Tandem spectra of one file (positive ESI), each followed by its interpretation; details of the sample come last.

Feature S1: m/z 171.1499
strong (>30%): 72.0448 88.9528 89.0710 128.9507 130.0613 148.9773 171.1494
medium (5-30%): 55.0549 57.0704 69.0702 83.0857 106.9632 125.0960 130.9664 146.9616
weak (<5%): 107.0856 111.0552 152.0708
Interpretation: Peaks explained: 89.0710 C3H9N2O+, 83.0857 C6H11+, 72.0448 C3H6NO+, 57.0704 C4H9+. Likely formula C9H18N2O ([M+H]+, ion C9H19N2O+). Elutes at 4.9 min.

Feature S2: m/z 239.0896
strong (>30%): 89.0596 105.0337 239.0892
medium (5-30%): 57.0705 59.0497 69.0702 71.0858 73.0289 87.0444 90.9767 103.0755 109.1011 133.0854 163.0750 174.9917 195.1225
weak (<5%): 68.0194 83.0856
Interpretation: Likely formula C10H16O5 ([M+Na]+, ion C10H16NaO5+). Another ion of the same compound would help confirm this. Estimated probability 0.74. Elutes at 4.9 min.

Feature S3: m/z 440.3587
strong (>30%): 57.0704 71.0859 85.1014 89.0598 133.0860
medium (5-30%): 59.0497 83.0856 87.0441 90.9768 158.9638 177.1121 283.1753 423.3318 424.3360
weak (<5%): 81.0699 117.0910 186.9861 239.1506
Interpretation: Fragments: 133.0860 C6H13O3+, 89.0598 C4H9O2+, 71.0859 C5H11+. Tentatively CCCCCCCCCCOCCOCCOCCOCCOCCOCCO or a related isomer (C22H46O7, [M+NH4]+). Likely class: Organooxygen compounds. Estimated probability 0.62. Elutes at 5.1 min.
Candidates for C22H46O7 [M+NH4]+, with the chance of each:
CCCCCCCCCCOCCOCCOCCOCCOCCOCCO, p=0.62
CC(C)CCCCCCCOCCOCCOCCOCCOCCOCCO, p=0.06
something else, p=0.32

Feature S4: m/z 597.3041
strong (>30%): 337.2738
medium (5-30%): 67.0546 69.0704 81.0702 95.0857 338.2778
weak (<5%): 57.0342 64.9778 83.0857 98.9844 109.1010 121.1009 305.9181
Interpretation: Tentatively the lipid LPI 18:2 (C27H49O12P, [M+H]+). Estimated probability 0.63. Elutes at 5.0 min.

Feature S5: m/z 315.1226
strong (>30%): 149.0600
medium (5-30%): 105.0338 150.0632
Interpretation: Tentatively Diethylene glycol dibenzoate, O=C(OCCOCCOC(=O)c1ccccc1)c1ccccc1 (C18H18O5, [M+H]+). Estimated probability 0.60. Elutes at 5.0 min.
Candidates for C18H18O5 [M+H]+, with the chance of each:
Diethylene glycol dibenzoate, O=C(OCCOCCOC(=O)c1ccccc1)c1ccccc1, p=0.60
something else, p=0.40

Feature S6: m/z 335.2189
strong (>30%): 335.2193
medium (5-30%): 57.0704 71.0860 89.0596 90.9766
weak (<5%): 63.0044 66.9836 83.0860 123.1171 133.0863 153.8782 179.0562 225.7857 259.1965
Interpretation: Likely formula C18H32O4 ([M+Na]+, ion C18H32NaO4+). Another ion of the same compound would help confirm this. Estimated probability 0.85. Elutes at 5.1 min.

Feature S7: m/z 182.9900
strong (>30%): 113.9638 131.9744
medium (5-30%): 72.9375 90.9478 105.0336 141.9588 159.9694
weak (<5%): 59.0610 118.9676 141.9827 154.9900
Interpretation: Reads as inorganic or metal-containing ion. Estimated probability 0.80. Elutes at 5.1 min.

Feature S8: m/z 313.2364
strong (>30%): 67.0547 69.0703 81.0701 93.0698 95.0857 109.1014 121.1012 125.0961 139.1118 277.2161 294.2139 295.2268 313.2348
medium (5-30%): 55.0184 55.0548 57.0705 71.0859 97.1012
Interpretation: The ion is C18H33O4+. Estimated probability 1.00. Elutes at 5.1 min.

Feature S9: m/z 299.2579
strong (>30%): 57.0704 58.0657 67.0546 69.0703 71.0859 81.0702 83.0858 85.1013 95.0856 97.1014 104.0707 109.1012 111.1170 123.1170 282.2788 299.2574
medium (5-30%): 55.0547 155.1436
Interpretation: The ion is C18H35O3+. Likely class: Glycerolipids. Estimated probability 0.99. Elutes at 5.0 min.

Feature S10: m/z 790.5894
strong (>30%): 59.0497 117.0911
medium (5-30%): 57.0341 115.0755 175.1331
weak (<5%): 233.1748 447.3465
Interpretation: Fragment formulas: 117.0911 C6H13O2+, 59.0497 C3H7O+. [M+NH4]+ of C39H80O14, probably CC(O)COC(C)COC(C)COC(C)COC(C)COC(C)COC(C)COC(C)COC(C)COC(C)COC(C)COC(C)COC(C)CO. Likely class: Organooxygen compounds. Estimated probability 0.77. Elutes at 5.1 min.
Candidates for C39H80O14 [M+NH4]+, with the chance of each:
CC(O)COC(C)COC(C)COC(C)COC(C)COC(C)COC(C)COC(C)COC(C)COC(C)COC(C)COC(C)COC(C)CO, p=0.77
something else, p=0.23

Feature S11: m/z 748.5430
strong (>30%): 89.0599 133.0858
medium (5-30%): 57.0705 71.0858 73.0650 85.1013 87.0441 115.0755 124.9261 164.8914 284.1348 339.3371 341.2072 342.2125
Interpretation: Assigned ions: 133.0858 C6H13O3+, 89.0599 C4H9O2+, 71.0858 C5H11+. Tentatively CCCCCCCCCCOCCOCCOCCOCCOCCOCCOCCOCCOCCOCCOCCOCCOCCO or a related isomer (C36H74O14, [M+NH4]+). Likely class: Organooxygen compounds. Estimated probability 0.58. Elutes at 5.2 min.
Candidates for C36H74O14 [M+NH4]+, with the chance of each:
CCCCCCCCCCOCCOCCOCCOCCOCCOCCOCCOCCOCCOCCOCCOCCOCCO, p=0.58
something else, p=0.42

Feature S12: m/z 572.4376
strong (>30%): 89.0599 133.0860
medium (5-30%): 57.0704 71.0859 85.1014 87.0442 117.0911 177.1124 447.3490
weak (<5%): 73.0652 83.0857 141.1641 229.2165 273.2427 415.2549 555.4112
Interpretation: Tentatively CCCCCCCCCCOCCOCCOCCOCCOCCOCCOCCOCCOCCO or a related isomer (C28H58O10, [M+NH4]+). Likely class: Organooxygen compounds. Estimated probability 0.54. Elutes at 5.2 min.
Candidates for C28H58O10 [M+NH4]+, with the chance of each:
CCCCCCCCCCOCCOCCOCCOCCOCCOCCOCCOCCOCCO, p=0.54
CC(C)CCCCCCCOCCOCCOCCOCCOCCOCCOCCOCCOCCO, p=0.04
something else, p=0.42

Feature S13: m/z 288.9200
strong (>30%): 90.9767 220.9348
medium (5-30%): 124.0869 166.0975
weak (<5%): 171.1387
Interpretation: Reads as inorganic or metal-containing ion. Estimated probability 0.80. Elutes at 5.0 min.

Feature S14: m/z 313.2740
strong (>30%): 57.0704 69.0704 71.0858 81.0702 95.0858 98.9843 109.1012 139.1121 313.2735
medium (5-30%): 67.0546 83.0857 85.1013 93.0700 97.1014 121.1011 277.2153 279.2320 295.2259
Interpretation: Assigned ions: 139.1121 C9H15O+, 71.0858 C5H11+, 69.0704 C5H9+, 57.0704 C4H9+. Tentative composition C19H37O3+. Estimated probability 0.80. Elutes at 5.1 min.

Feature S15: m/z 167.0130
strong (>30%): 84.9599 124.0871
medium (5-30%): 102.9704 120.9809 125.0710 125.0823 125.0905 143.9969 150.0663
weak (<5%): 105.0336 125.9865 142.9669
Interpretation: Reads as calcium adduct ion (CaC5H7N2O2+). Estimated probability 0.89. Elutes at 5.1 min.

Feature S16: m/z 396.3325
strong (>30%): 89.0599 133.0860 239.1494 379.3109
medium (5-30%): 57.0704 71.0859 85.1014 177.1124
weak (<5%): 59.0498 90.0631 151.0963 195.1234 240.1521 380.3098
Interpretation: Tentatively 2-[2-[2-[2-(2-decoxyethoxy)ethoxy]ethoxy]ethoxy]ethanol, CCCCCCCCCCOCCOCCOCCOCCOCCO or a related isomer (C20H42O6, [M+NH4]+). Likely class: Organooxygen compounds. Estimated probability 0.52. Elutes at 5.2 min.
Candidates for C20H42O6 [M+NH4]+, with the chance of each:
2-[2-[2-[2-(2-decoxyethoxy)ethoxy]ethoxy]ethoxy]ethanol, CCCCCCCCCCOCCOCCOCCOCCOCCO, p=0.52
CCCCC(C)CCCCOCCOCCOCCOCCOCCO, p=0.06
CCCCCCC(C)CCOCCOCCOCCOCCOCCO, p=0.05
CC(C)CCCCCCCOCCOCCOCCOCCOCCO, p=0.04
CCCCCC(C)CCCOCCOCCOCCOCCOCCO, p=0.04
something else, p=0.29

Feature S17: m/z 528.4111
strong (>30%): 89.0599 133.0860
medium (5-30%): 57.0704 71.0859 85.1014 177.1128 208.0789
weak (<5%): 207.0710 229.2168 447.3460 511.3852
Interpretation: Likely CCCCCCCCCCOCCOCCOCCOCCOCCOCCOCCOCCO or a close isomer (C26H54O9, [M+NH4]+). Likely class: Organooxygen compounds. Estimated probability 0.71. Elutes at 5.2 min.
Candidates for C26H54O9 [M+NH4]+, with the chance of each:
CCCCCCCCCCOCCOCCOCCOCCOCCOCCOCCOCCO, p=0.71
something else, p=0.29

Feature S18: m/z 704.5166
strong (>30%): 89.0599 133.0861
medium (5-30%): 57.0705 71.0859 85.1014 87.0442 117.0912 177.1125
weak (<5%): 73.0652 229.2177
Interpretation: Tentatively CCCCCCCCCCOCCOCCOCCOCCOCCOCCOCCOCCOCCOCCOCCOCCO or a related isomer (C34H70O13, [M+NH4]+). Likely class: Organooxygen compounds. Estimated probability 0.58. Elutes at 5.2 min.
Candidates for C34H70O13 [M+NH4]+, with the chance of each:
CCCCCCCCCCOCCOCCOCCOCCOCCOCCOCCOCCOCCOCCOCCOCCO, p=0.58
something else, p=0.42

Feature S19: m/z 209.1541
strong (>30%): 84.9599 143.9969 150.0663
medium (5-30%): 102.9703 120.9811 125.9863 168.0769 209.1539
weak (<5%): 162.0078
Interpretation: Tentative composition C13H21O2+. The call may need more than this one scan. Much of the strong signal is not assigned to this ion. Elutes at 4.9 min.

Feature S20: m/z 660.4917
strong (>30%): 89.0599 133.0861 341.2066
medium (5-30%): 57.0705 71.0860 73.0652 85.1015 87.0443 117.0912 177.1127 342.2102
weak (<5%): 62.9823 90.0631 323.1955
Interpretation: Tentative composition C32H70NO12+. Likely class: Organooxygen compounds. This scan alone may not settle the call. Estimated probability 0.89. Elutes at 5.2 min.

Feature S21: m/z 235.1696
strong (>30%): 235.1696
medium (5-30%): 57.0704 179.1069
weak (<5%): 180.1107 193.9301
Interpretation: [M+H]+ of C15H22O2, probably 3,5-Ditert-butyl-4-hydroxybenzaldehyde, CC(C)(C)c1cc(C=O)cc(C(C)(C)C)c1O. Estimated probability 0.88. Elutes at 5.2 min.
Candidates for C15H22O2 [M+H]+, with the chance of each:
3,5-Ditert-butyl-4-hydroxybenzaldehyde, CC(C)(C)c1cc(C=O)cc(C(C)(C)C)c1O, p=0.88
3,5-Di-tert-butylsalicylaldehyde, CC(C)(C)c1cc(C=O)c(O)c(C(C)(C)C)c1, p=0.06
something else, p=0.06

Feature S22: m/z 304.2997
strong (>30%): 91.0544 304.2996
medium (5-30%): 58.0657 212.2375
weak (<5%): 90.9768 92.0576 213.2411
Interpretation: Assigned ions: 212.2375 C14H30N+, 91.0544 C7H7+, 58.0657 C3H8N+. Tentatively Benzododecinium, CCCCCCCCCCCC[N+](C)(C)Cc1ccccc1 or a related isomer (C21H38N, [M]+). Likely class: Benzene and substituted derivatives. Estimated probability 0.67. Elutes at 5.1 min.
Candidates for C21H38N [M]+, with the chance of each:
Benzododecinium, CCCCCCCCCCCC[N+](C)(C)Cc1ccccc1, p=0.67
something else, p=0.33

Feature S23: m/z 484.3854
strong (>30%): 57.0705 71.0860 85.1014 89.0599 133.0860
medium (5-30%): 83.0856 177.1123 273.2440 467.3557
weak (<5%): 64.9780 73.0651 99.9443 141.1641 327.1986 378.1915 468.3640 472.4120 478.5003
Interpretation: Tentatively CCCCCCCCCCOCCOCCOCCOCCOCCOCCOCCO or a related isomer (C24H50O8, [M+NH4]+). Likely class: Organooxygen compounds. Estimated probability 0.66. Elutes at 5.1 min.
Candidates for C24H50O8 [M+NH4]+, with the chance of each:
CCCCCCCCCCOCCOCCOCCOCCOCCOCCOCCO, p=0.66
something else, p=0.34

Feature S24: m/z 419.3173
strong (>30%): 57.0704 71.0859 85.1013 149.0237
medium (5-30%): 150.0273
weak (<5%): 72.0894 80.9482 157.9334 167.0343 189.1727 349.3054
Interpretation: Main product ions: 167.0343 C8H7O4+, 149.0237 C8H5O3+, 85.1013 C6H13+, 71.0859 C5H11+, 57.0704 C4H9+. Likely formula C26H42O4 ([M+H]+, ion C26H43O4+). Likely class: Benzene and substituted derivatives. Estimated probability 0.98. Elutes at 5.1 min.
Candidates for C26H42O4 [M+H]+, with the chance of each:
Diisononyl phthalate, CC(C)CCCCCCOC(=O)c1ccccc1C(=O)OCCCCCCC(C)C, p=0.30
Bis(3,5,5-trimethylhexyl) phthalate, CC(CCOC(=O)c1ccccc1C(=O)OCCC(C)CC(C)(C)C)CC(C)(C)C, p=0.05
bis(2,4-dimethylheptyl) benzene-1,2-dicarboxylate, CCCC(C)CC(C)COC(=O)c1ccccc1C(=O)OCC(C)CC(C)CCC, p=0.03
something else, p=0.62

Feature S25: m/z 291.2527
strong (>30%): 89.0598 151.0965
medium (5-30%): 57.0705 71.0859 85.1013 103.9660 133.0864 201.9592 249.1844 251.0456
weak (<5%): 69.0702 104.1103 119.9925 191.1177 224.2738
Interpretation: Likely 2-[2-(2-decoxyethoxy)ethoxy]ethanol, CCCCCCCCCCOCCOCCOCCO or a close isomer (C16H34O4, [M+H]+). Estimated probability 0.71. Elutes at 5.2 min.
Candidates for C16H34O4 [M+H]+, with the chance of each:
2-[2-(2-decoxyethoxy)ethoxy]ethanol, CCCCCCCCCCOCCOCCOCCO, p=0.71
2-[2-[2-(8-methylnonoxy)ethoxy]ethoxy]ethanol, CC(C)CCCCCCCOCCOCCOCCO, p=0.03
something else, p=0.26

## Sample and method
Instrument: Q Exactive
Study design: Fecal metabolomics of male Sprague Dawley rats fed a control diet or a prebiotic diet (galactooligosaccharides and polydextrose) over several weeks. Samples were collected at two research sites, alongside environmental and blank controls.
Run type: medium control
Material: food
Treatment: prebiotic diet (GOS and PDX)
Data set: ONR RatStudy
